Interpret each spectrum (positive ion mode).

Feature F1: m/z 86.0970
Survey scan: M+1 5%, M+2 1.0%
Large (> 20 %): 69.0706 [C5H9+ (NH3 lost)],86.0971 [precursor]
Small (≤ 20 %): 58.0659 [C3H8N+ (C2H4 lost)],59.0611,69.0344,70.0658 [C4H8N+ (CH4 lost)]
Call: Likely formula C5H11N ([M+H]+, ion C5H12N+). Estimated probability 0.88. RT = 496 s Energy setting: 40.
Possible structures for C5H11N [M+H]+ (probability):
  Piperidine, C1CCNCC1: 0.40
  3-methylbutan-1-imine, CC(C)CC=N: 0.10
  2-methylbutan-1-imine, CCC(C)C=N: 0.04
  something else: 0.46

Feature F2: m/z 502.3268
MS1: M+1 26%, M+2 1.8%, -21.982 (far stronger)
Large (> 20 %): 86.0971 [C5H12N+],104.1076 [C5H14NO+],443.2522,502.3273 [precursor]
Small (≤ 20 %): 60.0816 [C3H10N+],71.0737,146.9821 [C2H5NaO4P+],299.0605,444.2545
Call: Likely formula C24H50NO6P ([M+Na]+, ion C24H50NNaO6P+). Estimated probability 0.99. RT = 460 s Energy setting: 40.

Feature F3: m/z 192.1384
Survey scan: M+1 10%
Large (> 20 %): 58.0660 [C3H8N+],105.0703 [C8H9+ (C4H9NO lost)],133.0649 [C9H9O+ (C3H9N lost)],192.1380 [precursor]
Small (≤ 20 %): 81.0705,95.0858,106.0734,133.1012,134.0681,146.0598
Call: [M]+ of C12H18NO; a weak lead is (4-acetylphenyl)methyl-trimethylazanium, CC(=O)c1ccc(C[N+](C)(C)C)cc1 or something close to it. Estimated probability 0.52. RT = 516 s Energy setting: 40.
Possible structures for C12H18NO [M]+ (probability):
  (4-acetylphenyl)methyl-trimethylazanium, CC(=O)c1ccc(C[N+](C)(C)C)cc1: 0.43
  something else: 0.57

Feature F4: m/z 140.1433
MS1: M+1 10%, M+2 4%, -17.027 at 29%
Large (> 20 %): 96.0813 [C6H10N+ (C3H8 lost)],140.1438 [precursor]
Small (≤ 20 %): 55.0551 [C4H7+ (C5H11N lost)],57.9357,58.0660 [C3H8N+ (C6H10 lost)],74.0972 [C4H12N+ (C5H6 lost)],100.1125 [C6H14N+ (C3H4 lost)],111.1044,116.9721,138.1279
Call: Likely formula C9H17N ([M+H]+, ion C9H18N+). Estimated probability 0.75. RT = 509 s Energy setting: 40.

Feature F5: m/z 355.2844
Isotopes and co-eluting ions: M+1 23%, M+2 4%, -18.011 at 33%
Large (> 20 %): 67.0550 [C5H7+],69.0705 [C5H9+],81.0705 [C6H9+],95.0860 [C7H11+],109.1016 [C8H13+],121.1014 [C9H13+],123.1173 [C9H15+],245.2265 [C18H29+],263.2361,337.2722
Call: Likely formula C21H38O4 ([M+H]+, ion C21H39O4+). Estimated probability 0.97. RT = 511 s Energy setting: 40.

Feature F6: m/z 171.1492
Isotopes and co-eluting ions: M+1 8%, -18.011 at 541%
Large (> 20 %): 55.0551 [C4H7+],69.0705 [C5H9+],72.0451 [C3H6NO+ (C6H13N lost)],83.0861 [C6H11+ (C3H8N2O lost)],89.0715 [C3H9N2O+ (C6H10 lost)],100.1126 [C6H14N+ (C3H5NO lost)],171.1494 [precursor]
Small (≤ 20 %): 58.0659 [C3H8N+],97.1015 [C7H13+ (C2H6N2O lost)],126.0915 [C7H12NO+ (C2H7N lost)]
Call: Likely formula C9H18N2O ([M+H]+, ion C9H19N2O+). Estimated probability 0.75. RT = 513 s Energy setting: 40.

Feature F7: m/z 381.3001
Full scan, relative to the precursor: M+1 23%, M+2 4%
Large (> 20 %): 67.0550 [C5H7+],79.0549 [C6H7+],81.0706 [C6H9+],93.0705 [C7H9+],95.0861 [C7H11+],107.0860 [C8H11+],121.1015 [C9H13+],271.2428 [C20H31+],289.2526 [C20H33O+ (C3H8O3 lost)],381.3006 [precursor]
Call: Likely formula C23H40O4 ([M+H]+, ion C23H41O4+). Class: Glycerolipids. Estimated probability 0.97. RT = 531 s Energy setting: 40.

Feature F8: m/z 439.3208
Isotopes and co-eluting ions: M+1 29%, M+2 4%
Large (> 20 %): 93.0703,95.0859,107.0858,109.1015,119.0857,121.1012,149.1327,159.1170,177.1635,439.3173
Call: By mass alone: 159.1170 C12H15+, 149.1327 C11H17+, 121.1012 C9H13+, 119.0857 C9H11+, 109.1015 C8H13+, 107.0858 C8H11+, 95.0859 C7H11+, 93.0703 C7H9+. RT = 493 s Energy setting: 40.

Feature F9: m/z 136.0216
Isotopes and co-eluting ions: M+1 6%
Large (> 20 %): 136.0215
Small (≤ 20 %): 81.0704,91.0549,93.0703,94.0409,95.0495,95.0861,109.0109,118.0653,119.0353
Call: Composition C7H6NS+; not identified further. RT = 469 s Energy setting: 40.

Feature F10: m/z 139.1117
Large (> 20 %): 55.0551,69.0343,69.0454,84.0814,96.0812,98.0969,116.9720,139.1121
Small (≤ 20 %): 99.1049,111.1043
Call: By mass alone: 98.0969 C6H12N+, 96.0812 C6H10N+, 84.0814 C5H10N+, 69.0454 C3H5N2+, 69.0343 C4H5O+, 55.0551 C4H7+. The spectrum may be mixed. RT = 511 s Energy setting: 40.

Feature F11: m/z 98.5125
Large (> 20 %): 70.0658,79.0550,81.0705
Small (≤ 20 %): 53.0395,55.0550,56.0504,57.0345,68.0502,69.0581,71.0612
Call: No confident match or formula. The spectrum may be mixed. RT = 496 s Energy setting: 40.

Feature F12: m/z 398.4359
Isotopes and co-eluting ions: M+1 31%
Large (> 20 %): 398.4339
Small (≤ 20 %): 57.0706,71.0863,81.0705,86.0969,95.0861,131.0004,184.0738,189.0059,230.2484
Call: By mass alone: 95.0861 C7H11+, 86.0969 C5H12N+, 81.0705 C6H9+, 71.0863 C5H11+, 57.0706 C4H9+. RT = 462 s Energy setting: 40.

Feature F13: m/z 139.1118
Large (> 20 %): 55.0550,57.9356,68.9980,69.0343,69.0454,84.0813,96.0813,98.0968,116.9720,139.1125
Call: By mass alone: 98.0968 C6H12N+, 96.0813 C6H10N+, 84.0813 C5H10N+, 69.0454 C3H5N2+, 69.0343 C4H5O+, 55.0550 C4H7+. The spectrum may be mixed. RT = 484 s Energy setting: 40.

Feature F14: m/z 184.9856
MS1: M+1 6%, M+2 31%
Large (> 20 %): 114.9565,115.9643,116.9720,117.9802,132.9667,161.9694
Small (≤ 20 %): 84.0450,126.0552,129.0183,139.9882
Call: Likely inorganic or metal-containing ion. Estimated probability 0.80. RT = 514 s Energy setting: 40.

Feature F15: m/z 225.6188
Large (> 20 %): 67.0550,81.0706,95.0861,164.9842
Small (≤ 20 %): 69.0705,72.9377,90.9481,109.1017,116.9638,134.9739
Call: Unknown. RT = 511 s Energy setting: 40.

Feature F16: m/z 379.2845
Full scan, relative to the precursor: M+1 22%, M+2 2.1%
Large (> 20 %): 67.0550 [C5H7+],81.0706 [C6H9+],91.0547 [C7H7+],93.0704 [C7H9+],95.0861 [C7H11+],105.0704 [C8H9+],119.0859 [C9H11+],269.2256,287.2363,379.2856 [precursor]
Call: Composition C23H39O4+; not identified further. Class: Glycerolipids. Estimated probability 1.00. RT = 499 s Energy setting: 40.

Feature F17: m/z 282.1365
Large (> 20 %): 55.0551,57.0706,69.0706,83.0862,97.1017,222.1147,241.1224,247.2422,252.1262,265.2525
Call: Likely multiply charged ion. This ion alone may not settle the call. Estimated probability 0.90. The spectrum may be mixed. RT = 540 s Energy setting: 40.

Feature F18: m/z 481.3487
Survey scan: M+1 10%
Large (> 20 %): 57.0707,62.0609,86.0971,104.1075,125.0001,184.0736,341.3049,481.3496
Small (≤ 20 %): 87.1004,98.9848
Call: Likely formula C24H50NO6P ([M+H]+, ion C24H51NO6P+). The selected precursor is its M+1 isotope peak. Estimated probability 0.89. RT = 475 s Energy setting: 40.

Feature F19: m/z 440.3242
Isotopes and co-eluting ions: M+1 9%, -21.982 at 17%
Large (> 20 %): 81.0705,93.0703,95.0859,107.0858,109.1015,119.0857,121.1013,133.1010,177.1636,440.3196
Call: Composition C29H43O3+; not identified further. The selected precursor is its M+1 isotope peak. Estimated probability 0.97. RT = 491 s Energy setting: 40.

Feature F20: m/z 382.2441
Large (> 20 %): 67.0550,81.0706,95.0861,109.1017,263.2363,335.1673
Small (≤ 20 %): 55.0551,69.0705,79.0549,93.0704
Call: By mass alone: 109.1017 C8H13+, 95.0861 C7H11+, 93.0704 C7H9+, 81.0706 C6H9+, 79.0549 C6H7+, 69.0705 C5H9+, 67.0550 C5H7+, 55.0551 C4H7+. RT = 507 s Energy setting: 40.

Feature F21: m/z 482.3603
Large (> 20 %): 57.0706 [C4H9+],62.0608 [C2H8NO+],104.1076 [C5H14NO+],341.3045
Small (≤ 20 %): 71.0863 [C5H11+],86.0969 [C5H12N+],125.0001 [C2H6O4P+],184.0736 [C5H15NO4P+],310.3098,482.3641 [precursor]
Call: Composition C24H53NO6P+; not identified further. Estimated probability 0.99. The spectrum may be mixed. RT = 489 s Energy setting: 40.

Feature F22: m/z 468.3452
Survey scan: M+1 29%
Large (> 20 %): 57.0707 [C4H9+],62.0609 [C2H8NO+],71.0862 [C5H11+],75.0447 [C3H7O2+],98.9846 [H4O4P+],155.0102 [C3H8O5P+],425.3021
Small (≤ 20 %): 57.0344 [C3H5O+],85.1017 [C6H13+],327.3259 [C21H43O2+]
Call: A weak lead: LPE O-18:0, C23H50NO6P, [M+H]+. Estimated probability 0.70. RT = 542 s Energy setting: 40.

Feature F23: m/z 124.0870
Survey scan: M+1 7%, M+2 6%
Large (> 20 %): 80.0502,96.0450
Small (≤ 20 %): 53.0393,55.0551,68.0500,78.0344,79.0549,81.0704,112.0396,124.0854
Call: Likely formula C6H9N3 ([M+H]+, ion C6H10N3+). RT = 512 s Energy setting: 40.

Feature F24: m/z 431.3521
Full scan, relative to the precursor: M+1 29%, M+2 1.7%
Large (> 20 %): 151.0751 [C9H11O2+]
Small (≤ 20 %): 67.0550,95.0860 [C7H11+],123.0809 [C8H11O+],165.0908
Call: Tentative composition C28H47O3+. This spectrum alone may not be enough to confirm it. Estimated probability 0.64. RT = 521 s Energy setting: 40.

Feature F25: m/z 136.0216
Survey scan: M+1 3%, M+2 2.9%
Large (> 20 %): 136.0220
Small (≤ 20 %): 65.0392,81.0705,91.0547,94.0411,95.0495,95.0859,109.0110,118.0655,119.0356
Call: Composition C7H6NS+; not identified further. RT = 516 s Energy setting: 40.

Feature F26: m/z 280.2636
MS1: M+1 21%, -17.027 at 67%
Large (> 20 %): 55.0550 [C4H7+],67.0549 [C5H7+],69.0706 [C5H9+],81.0706 [C6H9+],83.0862 [C6H11+],95.0859 [C7H11+],149.0236,150.0268,263.2364,280.2632 [precursor]
Call: A weak lead: FA 18:2 amide, C18H33NO, [M+H]+. Estimated probability 0.66. RT = 490 s Energy setting: 40.

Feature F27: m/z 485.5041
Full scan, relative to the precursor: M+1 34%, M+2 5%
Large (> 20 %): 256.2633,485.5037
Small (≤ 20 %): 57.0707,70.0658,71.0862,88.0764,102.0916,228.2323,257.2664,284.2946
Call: Tentative formulas, best first: C30H65N2O2+ 0.59. If right, neutral C30H64N2O2, [M+H]+. Under C30H65N2O2+: fragment formulas: 284.2946 C18H38NO+, 228.2323 C14H30NO+, 102.0916 C5H12NO+, 88.0764 C4H10NO+, 70.0658 C4H8N+, 57.0707 C4H9+. RT = 463 s Energy setting: 40.

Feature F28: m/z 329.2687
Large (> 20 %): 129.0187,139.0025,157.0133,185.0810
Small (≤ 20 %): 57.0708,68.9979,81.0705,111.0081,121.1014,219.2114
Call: Tentative composition C19H37O4+. The spectrum may be mixed. RT = 484 s Energy setting: 40.

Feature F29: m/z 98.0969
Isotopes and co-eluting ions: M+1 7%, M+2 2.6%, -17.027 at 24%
Large (> 20 %): 70.0658 [C4H8N+ (C2H4 lost)],81.0705 [C6H9+ (NH3 lost)],98.0968 [precursor]
Small (≤ 20 %): 53.0394 [C4H5+ (C2H7N lost)],55.0551 [C4H7+ (C2H5N lost)],56.0504 [C3H6N+ (C3H6 lost)],68.0501 [C4H6N+ (C2H6 lost)],69.0579,71.0612,79.0550
Call: Likely formula C6H11N ([M+H]+, ion C6H12N+). Estimated probability 0.74. RT = 486 s Energy setting: 40.

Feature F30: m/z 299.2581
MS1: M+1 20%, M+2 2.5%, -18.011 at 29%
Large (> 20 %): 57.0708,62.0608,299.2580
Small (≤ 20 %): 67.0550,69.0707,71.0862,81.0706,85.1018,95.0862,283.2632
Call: Tentative composition C18H35O3+. This spectrum alone may not be enough to confirm it. Some main peaks are unassigned, so the spectrum may be mixed. RT = 497 s Energy setting: 40.

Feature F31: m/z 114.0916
Large (> 20 %): 55.0551 [C4H7+ (C2H5NO lost)],58.0659 [C3H8N+ (C3H4O lost)],69.0707 [C5H9+ (CH3NO lost)],72.9379,114.0918 [precursor]
Small (≤ 20 %): 68.0502 [C4H6N+ (C2H6O lost)],79.0550 [C6H7+ (H2O + NH3 lost)],90.9481,96.0815 [C6H10N+ (H2O lost)],97.1015
Call: [M+H]+ of C6H11NO, probably Caprolactam, OC1=NCCCCC1. Estimated probability 0.74. The spectrum may be mixed. RT = 472 s Energy setting: 40.
Possible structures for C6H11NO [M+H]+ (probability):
  Caprolactam, OC1=NCCCCC1: 0.74
  something else: 0.26

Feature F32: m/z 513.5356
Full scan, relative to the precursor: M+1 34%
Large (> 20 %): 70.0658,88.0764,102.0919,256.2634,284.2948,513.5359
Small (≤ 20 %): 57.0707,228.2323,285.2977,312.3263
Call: Tentative formulas, best first: C32H69N2O2+ 0.76. If right, neutral C32H68N2O2, [M+H]+. Under C32H69N2O2+: fragment formulas: 312.3263 C20H42NO+, 284.2948 C18H38NO+, 256.2634 C16H34NO+, 228.2323 C14H30NO+, 102.0919 C5H12NO+, 88.0764 C4H10NO+, 70.0658 C4H8N+, 57.0707 C4H9+. RT = 516 s Energy setting: 40.

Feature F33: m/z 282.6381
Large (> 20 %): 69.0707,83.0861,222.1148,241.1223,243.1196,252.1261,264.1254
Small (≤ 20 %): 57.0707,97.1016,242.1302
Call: By mass alone: 69.0707 C5H9+, 57.0707 C4H9+. The spectrum may be mixed. RT = 537 s Energy setting: 40.

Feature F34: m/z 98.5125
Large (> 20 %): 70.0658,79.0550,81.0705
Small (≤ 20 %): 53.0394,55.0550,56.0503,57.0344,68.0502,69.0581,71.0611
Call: Unassigned. The spectrum may be mixed. RT = 474 s Energy setting: 40.

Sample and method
Sample origin: Mus musculus
Instrument: ABI Sciex 5600 TripleTOF
Treatment: ovariectomy plus saline injection
Material: Feces
Run details: sample source: feces; chromatography: Reversed phase; ACQUITY UPLC BEH C18 (100 x 2.1mm,1.7um)
Study: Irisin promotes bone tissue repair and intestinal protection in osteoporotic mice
